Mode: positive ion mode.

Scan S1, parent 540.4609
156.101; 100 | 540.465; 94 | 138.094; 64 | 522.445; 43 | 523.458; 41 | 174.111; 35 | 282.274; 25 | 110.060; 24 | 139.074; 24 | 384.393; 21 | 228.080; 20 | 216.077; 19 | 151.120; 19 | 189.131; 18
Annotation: A weak lead: Cer 32:2;O4, C32H61NO5, [M+H]+. tR 8.6 min.

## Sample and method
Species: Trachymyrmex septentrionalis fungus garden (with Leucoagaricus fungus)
MS platform: maXis
Study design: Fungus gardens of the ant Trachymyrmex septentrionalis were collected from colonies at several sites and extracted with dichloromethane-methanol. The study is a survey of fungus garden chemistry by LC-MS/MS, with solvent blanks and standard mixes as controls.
Sample: latitude and longitude as deposited: 34.58 N, 78.45 W; material: fungus garden; method: UPLC C18 reversed phase, maXis Q-TOF, ESI positive; health: healthy; setting: North Carolina (colony collection site); extract: dichloromethane-methanol 2:1
Project: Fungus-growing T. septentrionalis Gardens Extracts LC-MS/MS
